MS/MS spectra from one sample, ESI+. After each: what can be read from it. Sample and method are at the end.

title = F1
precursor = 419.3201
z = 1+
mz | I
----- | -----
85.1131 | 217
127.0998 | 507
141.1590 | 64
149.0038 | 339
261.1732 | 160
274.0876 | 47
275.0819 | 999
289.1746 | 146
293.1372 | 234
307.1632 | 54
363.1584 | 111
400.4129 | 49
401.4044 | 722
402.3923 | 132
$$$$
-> Ion formula probably C26H43O4+. A better scan would help confirm this. Much of the strong signal is not assigned to this ion. RT = 54.6 min

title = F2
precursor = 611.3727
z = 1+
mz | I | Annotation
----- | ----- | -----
443.1818 | 113 | C28H28O3P+ loss of C12H24
499.2451 | 999 | C32H36O3P+ loss of C8H16
555.3080 | 302 | C36H44O3P+ loss of C4H8
$$$$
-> Ion formula probably C40H52O3P+. Class: Benzene and substituted derivatives. RT = 54.8 min.
Structure candidates for C40H51O3P [M+H]+, most likely first: CC(C)(C)c1ccc(OP(Oc2ccc(-c3ccccc3)cc2)Oc2ccc(C(C)(C)C)cc2C(C)(C)C)c(C(C)(C)C)c1 (in silico): 0.10; none of these: 0.90

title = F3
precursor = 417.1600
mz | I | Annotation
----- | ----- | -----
117.0112 | 999 | 
147.0220 | 252 | C5H8O3P+
147.1184 | 164 | C11H15+
159.0222 | 36 | 
165.0328 | 272 | 
181.0365 | 30 | 
210.9940 | 75 | C5H9O5P2+
215.0854 | 32 | 
229.0048 | 218 | 
305.0366 | 86 | C11H15O6P2+ loss of C8H16
331.0886 | 38 | 
361.1002 | 270 | C15H23O6P2+ loss of C4H8
387.1530 | 41 | C18H29O5P2+ loss of CH2O
417.1630 | 873 | C19H31O6P2+ (precursor)
$$$$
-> Tentatively CC(C)(C)c1ccc(OP2OCC3(COP(O)OC3)CO2)c(C(C)(C)C)c1 or a related isomer (C19H30O6P2, [M+H]+). RT = 54.9 min.
Structure candidates for C19H30O6P2 [M+H]+, most likely first: CC(C)(C)c1ccc(OP2OCC3(COP(O)OC3)CO2)c(C(C)(C)C)c1: 0.35; CC(C)(C)c1cccc(C(C)(C)C)c1OP1OCC2(COP(O)OC2)CO1 (in silico): 0.03; none of these: 0.62

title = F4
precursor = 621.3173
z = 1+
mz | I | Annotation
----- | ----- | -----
215.1057 | 37 | 
241.1768 | 65 | 
271.1948 | 127 | 
279.0922 | 49 | 
335.1387 | 162 | 
433.1799 | 117 | 
453.1409 | 43 | 
509.1807 | 410 | 
565.2498 | 999 | C29H43O7P2+ loss of C4H8
$$$$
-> Likely formula C33H50O7P2 ([M+H]+, ion C33H51O7P2+). Class: Benzene and substituted derivatives. A better scan would help confirm this. RT = 55.0 min.
Structure candidates for C33H50O7P2 [M+H]+, most likely first: CC(C)(C)c1ccc(OP2OCC3(CO2)COP(=O)(Oc2ccc(C(C)(C)C)cc2C(C)(C)C)OC3)c(C(C)(C)C)c1: 0.29; CC(C)(C)c1ccc(OP2(=O)OCC3(CO2)COP(=O)(c2ccc(C(C)(C)C)cc2C(C)(C)C)OC3)c(C(C)(C)C)c1 (in silico): 0.03; none of these: 0.68

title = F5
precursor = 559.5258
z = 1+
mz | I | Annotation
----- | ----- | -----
95.0866 | 47 | C7H11+
109.1024 | 43 | C8H13+
135.1181 | 35 | 
388.3614 | 41 | C26H46NO+ loss of C10H21NO
399.3659 | 56 | C28H47O+ loss of C8H20N2O
402.3770 | 83 | C27H48NO+ loss of C9H19NO
413.3817 | 44 | C29H49O+ loss of C7H18N2O
416.3930 | 374 | C28H50NO+ loss of C8H17NO
430.4089 | 174 | C29H52NO+ loss of C7H15NO
507.4611 | 115 | 
524.4886 | 376 | C36H62NO+ loss of H2O + NH3
525.4723 | 436 | 
542.4988 | 999 | C36H64NO2+ loss of NH3
559.5255 | 231 | C36H67N2O2+ (precursor)
$$$$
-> Ion formula probably C36H67N2O2+. RT = 55.1 min

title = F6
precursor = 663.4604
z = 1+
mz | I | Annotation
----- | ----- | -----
439.2073 | 111 | C26H32O4P+
495.2711 | 999 | C30H40O4P+ loss of C12H24
551.3337 | 902 | C34H48O4P+ loss of C8H16
607.3968 | 325 | C38H56O4P+ loss of C4H8
$$$$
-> Likely Tris(2,4-di-tert-butylphenyl)phosphate, CC(C)(C)c1ccc(OP(=O)(Oc2ccc(C(C)(C)C)cc2C(C)(C)C)Oc2ccc(C(C)(C)C)cc2C(C)(C)C)c(C(C)(C)C)c1 (C42H63O4P, [M+H]+). Class: Organic phosphoric acids and derivatives. RT = 55.1 min.
Structure candidates for C42H63O4P [M+H]+, most likely first: Tris(2,4-di-tert-butylphenyl)phosphate, CC(C)(C)c1ccc(OP(=O)(Oc2ccc(C(C)(C)C)cc2C(C)(C)C)Oc2ccc(C(C)(C)C)cc2C(C)(C)C)c(C(C)(C)C)c1: 0.80; tris(3,5-ditert-butylphenyl) phosphate, CC(C)(C)c1cc(OP(=O)(Oc2cc(C(C)(C)C)cc(C(C)(C)C)c2)Oc2cc(C(C)(C)C)cc(C(C)(C)C)c2)cc(C(C)(C)C)c1: 0.04; none of these: 0.16

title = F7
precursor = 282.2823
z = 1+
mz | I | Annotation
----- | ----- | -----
95.0867 | 92 | C7H11+ loss of C11H25NO
97.1023 | 147 | C7H13+ loss of C11H23NO
100.0769 | 67 | C5H10NO+ loss of C13H26
109.1025 | 70 | C8H13+ loss of C10H23NO
111.1181 | 99 | C8H15+ loss of C10H21NO
114.0927 | 111 | C6H12NO+ loss of C12H24
121.1026 | 66 | C9H13+ loss of C9H23NO
128.1084 | 96 | C7H14NO+ loss of C11H22
135.1184 | 94 | C10H15+ loss of C8H21NO
142.1241 | 61 | C8H16NO+ loss of C10H20
149.1342 | 90 | C11H17+ loss of C7H19NO
247.2448 | 303 | C18H31+ loss of H2O + NH3
265.2557 | 277 | C18H33O+ loss of NH3
282.2824 | 999 | C18H36NO+ (precursor)
$$$$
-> Tentatively the lipid FA 18:1 amide (C18H35NO, [M+H]+). RT = 55.2 min

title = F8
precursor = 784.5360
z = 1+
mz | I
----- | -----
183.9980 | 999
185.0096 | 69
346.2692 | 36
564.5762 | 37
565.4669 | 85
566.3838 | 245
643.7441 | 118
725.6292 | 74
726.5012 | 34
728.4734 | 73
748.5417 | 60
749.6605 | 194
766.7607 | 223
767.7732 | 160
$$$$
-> Ion formula probably C48H70N3O6+. Another ion of the same compound would help confirm this. RT = 55.3 min

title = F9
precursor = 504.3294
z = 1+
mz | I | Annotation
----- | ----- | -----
108.0459 | 35 | 
238.1237 | 30 | 
319.1135 | 53 | C17H20O4P+ loss of C12H27N
375.1760 | 999 | C21H28O4P+ loss of C8H19N
431.2388 | 739 | C25H36O4P+ loss of C4H11N
487.3011 | 245 | C29H44O4P+ loss of NH3
$$$$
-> Ion formula probably C29H47NO4P+. RT = 55.4 min.
Structure candidates for C29H43O4P [M+NH4]+, most likely first: CC(C)(C)c1cc2c(c(C(C)(C)C)c1)OP(=O)(O)Oc1c(cc(C(C)(C)C)cc1C(C)(C)C)C2: 0.47; none of these: 0.53

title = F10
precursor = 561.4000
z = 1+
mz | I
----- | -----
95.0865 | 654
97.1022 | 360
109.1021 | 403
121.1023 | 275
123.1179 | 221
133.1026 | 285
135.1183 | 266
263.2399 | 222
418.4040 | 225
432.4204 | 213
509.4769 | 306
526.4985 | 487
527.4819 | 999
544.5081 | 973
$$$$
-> Small ions: 97.1022 C7H13+. RT = 55.4 min

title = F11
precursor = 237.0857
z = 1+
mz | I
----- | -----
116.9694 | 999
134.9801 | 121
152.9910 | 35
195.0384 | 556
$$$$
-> Probably not a sample metabolite as such: calcium adduct ion, CaC8H21O3S+. RT = 55.8 min

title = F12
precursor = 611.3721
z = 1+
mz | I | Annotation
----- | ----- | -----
443.1818 | 136 | C28H28O3P+ loss of C12H24
499.2452 | 999 | C32H36O3P+ loss of C8H16
555.3079 | 240 | C36H44O3P+ loss of C4H8
$$$$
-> Ion formula probably C40H52O3P+. Class: Benzene and substituted derivatives. RT = 55.8 min.
Structure candidates for C40H51O3P [M+H]+, most likely first: CC(C)(C)c1ccc(OP(Oc2ccc(-c3ccccc3)cc2)Oc2ccc(C(C)(C)C)cc2C(C)(C)C)c(C(C)(C)C)c1 (in silico): 0.10; none of these: 0.90

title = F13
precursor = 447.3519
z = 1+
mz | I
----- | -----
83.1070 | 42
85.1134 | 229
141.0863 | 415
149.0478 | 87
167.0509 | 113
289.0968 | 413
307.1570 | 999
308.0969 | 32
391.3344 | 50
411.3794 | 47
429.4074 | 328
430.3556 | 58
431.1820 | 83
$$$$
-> Ion formula probably C28H47O4+. A better scan would help confirm this. Much of the strong signal is not assigned to this ion. RT = 55.9 min

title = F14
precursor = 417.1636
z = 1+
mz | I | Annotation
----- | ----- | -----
117.0113 | 659 | 
147.0221 | 165 | C5H8O3P+
147.1184 | 116 | C11H15+
159.0223 | 24 | 
165.0329 | 168 | 
181.0366 | 24 | 
210.9941 | 49 | 
215.0851 | 24 | 
229.0051 | 146 | 
305.0370 | 69 | C11H15O6P2+ loss of C8H16
331.0895 | 44 | C14H21O5P2+ loss of C5H10O
361.1005 | 240 | C15H23O6P2+ loss of C4H8
387.1529 | 48 | C18H29O5P2+ loss of CH2O
417.1632 | 999 | C19H31O6P2+ (precursor)
$$$$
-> Tentatively CC(C)(C)c1ccc(OP2OCC3(COP(O)OC3)CO2)c(C(C)(C)C)c1 or a related isomer (C19H30O6P2, [M+H]+). RT = 55.9 min.
Structure candidates for C19H30O6P2 [M+H]+, most likely first: CC(C)(C)c1ccc(OP2OCC3(COP(O)OC3)CO2)c(C(C)(C)C)c1: 0.35; CC(C)(C)c1cccc(C(C)(C)C)c1OP1OCC2(COP(O)OC2)CO1 (in silico): 0.03; none of these: 0.62

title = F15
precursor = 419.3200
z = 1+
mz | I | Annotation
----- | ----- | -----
95.0865 | 467 | C7H11+
97.1022 | 229 | C7H13+
107.0866 | 163 | C8H11+
109.1023 | 531 | C8H13+
111.1182 | 150 | C8H15+
117.0112 | 189 | 
121.1026 | 246 | C9H13+
123.1182 | 272 | C9H15+
135.1180 | 204 | C10H15+
137.1339 | 147 | C10H17+
149.0250 | 999 | C8H5O3+
149.1342 | 114 | C11H17+
383.3699 | 109 | 
401.3803 | 225 | 
$$$$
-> Ion formula probably C26H43O4+. A better scan would help confirm this. RT = 55.9 min

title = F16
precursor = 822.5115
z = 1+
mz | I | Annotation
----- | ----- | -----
164.0084 | 45 | C4H3N3NaO3+
184.0753 | 24 | 
219.1766 | 91 | 
241.1591 | 19 | 
325.1556 | 37 | 
368.1622 | 155 | 
370.1778 | 18 | 
382.1779 | 36 | 
386.1727 | 121 | 
586.3312 | 258 | 
601.3548 | 35 | 
604.3425 | 126 | 
766.4487 | 63 | C44H61N3NaO7+ loss of C4H8
822.5121 | 999 | C48H69N3NaO7+ (precursor)
$$$$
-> Likely formula C48H69N3O7 ([M+Na]+, ion C48H69N3NaO7+). RT = 56.2 min.
Structure candidates for C48H69N3O7 [M+Na]+, most likely first: CC(C)(C)c1cc(Cn2c(=O)n(Cc3cc(C(C)(C)C)c(O)c(C(C)(C)C)c3)c(=O)n(Cc3cc(C(C)(C)C)c(O)c(C(C)(C)CO)c3)c2=O)cc(C(C)(C)C)c1O (in silico): 0.07; CC(C)(C)c1cc(Cn2c(=O)n(Cc3cc(C(C)(C)C)c(O)c(C(C)(C)C)c3)c(=O)n(C(O)c3cc(C(C)(C)C)c(O)c(C(C)(C)C)c3)c2=O)cc(C(C)(C)C)c1O (in silico): 0.04; CC(C)(C)c1cc(Cn2c(=O)n(Cc3cc(C(C)(C)C)c(O)c(C(C)(C)C)c3)c(=O)n(Cc3cc(C(C)(C)C)c(O)c(C(C)(C)C)c3O)c2=O)cc(C(C)(C)C)c1O (in silico): 0.04; none of these: 0.85

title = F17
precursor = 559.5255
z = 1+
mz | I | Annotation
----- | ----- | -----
95.0866 | 54 | C7H11+
109.1023 | 47 | C8H13+
261.2238 | 51 | C18H29O+
263.2399 | 42 | C18H31O+
278.2509 | 42 | C18H32NO+
399.3658 | 56 | C28H47O+ loss of C8H20N2O
402.3767 | 83 | C27H48NO+ loss of C9H19NO
416.3928 | 387 | C28H50NO+ loss of C8H17NO
430.4087 | 187 | C29H52NO+ loss of C7H15NO
507.4609 | 115 | 
524.4886 | 378 | C36H62NO+ loss of H2O + NH3
525.4722 | 462 | 
542.4986 | 999 | C36H64NO2+ loss of NH3
559.5257 | 296 | C36H67N2O2+ (precursor)
$$$$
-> Ion formula probably C36H67N2O2+. RT = 56.2 min

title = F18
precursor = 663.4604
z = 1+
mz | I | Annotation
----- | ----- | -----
439.2077 | 115 | C26H32O4P+
495.2713 | 999 | C30H40O4P+ loss of C12H24
551.3339 | 909 | C34H48O4P+ loss of C8H16
607.3971 | 312 | C38H56O4P+ loss of C4H8
$$$$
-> Likely Tris(2,4-di-tert-butylphenyl)phosphate, CC(C)(C)c1ccc(OP(=O)(Oc2ccc(C(C)(C)C)cc2C(C)(C)C)Oc2ccc(C(C)(C)C)cc2C(C)(C)C)c(C(C)(C)C)c1 (C42H63O4P, [M+H]+). Class: Organic phosphoric acids and derivatives. RT = 56.2 min.
Structure candidates for C42H63O4P [M+H]+, most likely first: Tris(2,4-di-tert-butylphenyl)phosphate, CC(C)(C)c1ccc(OP(=O)(Oc2ccc(C(C)(C)C)cc2C(C)(C)C)Oc2ccc(C(C)(C)C)cc2C(C)(C)C)c(C(C)(C)C)c1: 0.80; tris(3,5-ditert-butylphenyl) phosphate, CC(C)(C)c1cc(OP(=O)(Oc2cc(C(C)(C)C)cc(C(C)(C)C)c2)Oc2cc(C(C)(C)C)cc(C(C)(C)C)c2)cc(C(C)(C)C)c1: 0.04; none of these: 0.16

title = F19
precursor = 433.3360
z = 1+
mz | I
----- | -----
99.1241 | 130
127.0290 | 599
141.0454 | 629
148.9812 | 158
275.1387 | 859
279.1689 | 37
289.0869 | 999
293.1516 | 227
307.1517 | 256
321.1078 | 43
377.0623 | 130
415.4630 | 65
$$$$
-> Ion formula probably C25H46NaO4+. Another ion of the same compound would help confirm this. Much of the strong signal is not assigned to this ion. RT = 56.3 min

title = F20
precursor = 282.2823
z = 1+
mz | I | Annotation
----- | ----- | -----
95.0866 | 86 | C7H11+ loss of C11H25NO
97.1023 | 137 | C7H13+ loss of C11H23NO
100.0768 | 73 | C5H10NO+ loss of C13H26
109.1024 | 63 | C8H13+ loss of C10H23NO
111.1180 | 98 | C8H15+ loss of C10H21NO
114.0926 | 108 | C6H12NO+ loss of C12H24
128.1083 | 86 | C7H14NO+ loss of C11H22
135.1183 | 89 | C10H15+ loss of C8H21NO
142.1241 | 69 | C8H16NO+ loss of C10H20
149.1340 | 84 | C11H17+ loss of C7H19NO
163.1498 | 64 | 
247.2446 | 288 | C18H31+ loss of H2O + NH3
265.2555 | 258 | C18H33O+ loss of NH3
282.2822 | 999 | C18H36NO+ (precursor)
$$$$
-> Tentatively the lipid FA 18:1 amide (C18H35NO, [M+H]+). RT = 56.3 min

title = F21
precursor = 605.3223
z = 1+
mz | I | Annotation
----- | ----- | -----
159.0601 | 47 | 
215.1195 | 101 | 
223.0402 | 91 | 
241.1016 | 118 | 
243.1997 | 66 | C14H27O3+
271.2105 | 421 | C19H27O+
279.1170 | 430 | 
297.0876 | 155 | 
335.1711 | 999 | 
343.0896 | 39 | 
353.1713 | 50 | 
437.1556 | 67 | 
493.2468 | 206 | 
549.2841 | 688 | 
$$$$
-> Likely Bis (2,4-di-tert-butylphenyl) pentaerythritol diphosphite, CC(C)(C)c1ccc(OP2OCC3(CO2)COP(Oc2ccc(C(C)(C)C)cc2C(C)(C)C)OC3)c(C(C)(C)C)c1 (C33H50O6P2, [M+H]+). Class: Benzene and substituted derivatives. A better scan would help confirm this. RT = 56.5 min.
Structure candidates for C33H50O6P2 [M+H]+, most likely first: Bis (2,4-di-tert-butylphenyl) pentaerythritol diphosphite, CC(C)(C)c1ccc(OP2OCC3(CO2)COP(Oc2ccc(C(C)(C)C)cc2C(C)(C)C)OC3)c(C(C)(C)C)c1: 0.73; none of these: 0.27

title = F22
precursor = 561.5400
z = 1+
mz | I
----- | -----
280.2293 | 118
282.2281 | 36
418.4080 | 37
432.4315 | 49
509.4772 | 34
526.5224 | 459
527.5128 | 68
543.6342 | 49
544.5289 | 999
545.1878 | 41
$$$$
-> Ion formula probably C36H69N2O2+. A better scan would help confirm this. RT = 56.7 min

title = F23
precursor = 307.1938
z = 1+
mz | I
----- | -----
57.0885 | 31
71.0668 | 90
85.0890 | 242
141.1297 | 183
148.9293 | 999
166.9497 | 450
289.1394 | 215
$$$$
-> Ion formula C18H27O4+; adduct and structure open. A better scan would help confirm this. Much of the strong signal is not assigned to this ion. RT = 56.9 min

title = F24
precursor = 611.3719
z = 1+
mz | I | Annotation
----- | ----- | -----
443.1813 | 118 | C28H28O3P+ loss of C12H24
499.2449 | 999 | C32H36O3P+ loss of C8H16
555.3076 | 299 | C36H44O3P+ loss of C4H8
611.3719 | 31 | C40H52O3P+ (precursor)
$$$$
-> Ion formula probably C40H52O3P+. Class: Benzene and substituted derivatives. RT = 56.9 min.
Structure candidates for C40H51O3P [M+H]+, most likely first: CC(C)(C)c1ccc(OP(Oc2ccc(-c3ccccc3)cc2)Oc2ccc(C(C)(C)C)cc2C(C)(C)C)c(C(C)(C)C)c1 (in silico): 0.10; none of these: 0.90

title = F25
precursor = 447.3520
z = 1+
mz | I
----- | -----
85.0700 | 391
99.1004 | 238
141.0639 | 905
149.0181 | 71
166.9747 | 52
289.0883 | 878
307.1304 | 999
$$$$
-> Ion formula probably C28H47O4+. A better scan would help confirm this. Much of the strong signal is not assigned to this ion. RT = 57.0 min

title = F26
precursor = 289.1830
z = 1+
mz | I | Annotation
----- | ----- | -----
95.0863 | 620 | C7H11+ loss of C11H14O3
96.8554 | 391 | 
121.1028 | 796 | C9H13+ loss of C9H12O3
135.1183 | 999 | C10H15+ loss of C8H10O3
143.8470 | 409 | 
149.1336 | 818 | C11H17+ loss of C7H8O3
150.1354 | 335 | 
163.1489 | 571 | C12H19+ loss of C6H6O3
214.8383 | 436 | 
272.2013 | 402 | 
$$$$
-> Ion formula probably C18H25O3+. RT = 57.0 min

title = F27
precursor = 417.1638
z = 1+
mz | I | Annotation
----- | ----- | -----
146.9625 | 36 | 
164.9787 | 60 | 
210.9282 | 33 | 
305.0233 | 100 | 
335.1386 | 54 | 
361.1017 | 999 | C15H23O6P2+ loss of C4H8
387.1353 | 112 | 
399.3268 | 54 | 
$$$$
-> Tentatively CC(C)(C)c1ccc(OP2OCC3(COP(O)OC3)CO2)c(C(C)(C)C)c1 (C19H30O6P2, [M+H]+). A better scan would help confirm this. RT = 57.0 min.
Structure candidates for C19H30O6P2 [M+H]+, most likely first: CC(C)(C)c1ccc(OP2OCC3(COP(O)OC3)CO2)c(C(C)(C)C)c1: 0.52; none of these: 0.48

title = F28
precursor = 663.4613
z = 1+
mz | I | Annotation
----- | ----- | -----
217.0204 | 35 | 
439.2079 | 149 | C26H32O4P+
495.2716 | 999 | C30H40O4P+ loss of C12H24
551.3342 | 709 | C34H48O4P+ loss of C8H16
607.3974 | 190 | C38H56O4P+ loss of C4H8
$$$$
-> Likely Tris(2,4-di-tert-butylphenyl)phosphate, CC(C)(C)c1ccc(OP(=O)(Oc2ccc(C(C)(C)C)cc2C(C)(C)C)Oc2ccc(C(C)(C)C)cc2C(C)(C)C)c(C(C)(C)C)c1 (C42H63O4P, [M+H]+). Class: Organic phosphoric acids and derivatives. RT = 57.3 min.
Structure candidates for C42H63O4P [M+H]+, most likely first: Tris(2,4-di-tert-butylphenyl)phosphate, CC(C)(C)c1ccc(OP(=O)(Oc2ccc(C(C)(C)C)cc2C(C)(C)C)Oc2ccc(C(C)(C)C)cc2C(C)(C)C)c(C(C)(C)C)c1: 0.80; tris(3,5-ditert-butylphenyl) phosphate, CC(C)(C)c1cc(OP(=O)(Oc2cc(C(C)(C)C)cc(C(C)(C)C)c2)Oc2cc(C(C)(C)C)cc(C(C)(C)C)c2)cc(C(C)(C)C)c1: 0.04; none of these: 0.16

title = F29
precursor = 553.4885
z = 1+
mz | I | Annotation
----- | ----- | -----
95.0867 | 123 | C7H11+
97.1023 | 110 | C7H13+
109.1024 | 120 | C8H13+
123.1181 | 89 | C9H15+
135.1183 | 90 | C10H15+
363.3661 | 205 | C25H47O+ loss of C9H18O4
373.3509 | 227 | 
389.3459 | 173 | 
391.3614 | 935 | C26H47O2+ loss of C8H18O3
409.3719 | 179 | C26H49O3+ loss of C8H16O2
427.3832 | 999 | C26H51O4+ loss of C8H14O
463.4196 | 361 | C30H55O3+ loss of C4H10O2
481.4306 | 738 | C30H57O4+ loss of C4H8O
553.4899 | 109 | C34H65O5+ (precursor)
$$$$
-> Ion formula probably C34H65O5+. RT = 57.9 min

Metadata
Species: Mus musculus
Instrument: LTQ Orbitrap Velos
Preparation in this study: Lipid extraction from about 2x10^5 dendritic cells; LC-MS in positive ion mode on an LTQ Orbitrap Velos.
Run details: material: dendritic cells; method: lipidomics, positive mode, LTQ Orbitrap Velos; treatment: West Nile virus wild type (WNV-NY); time: 4 h
Data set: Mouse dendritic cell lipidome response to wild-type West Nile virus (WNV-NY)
Tags: omics, proteomics, West Nile virus
MassIVE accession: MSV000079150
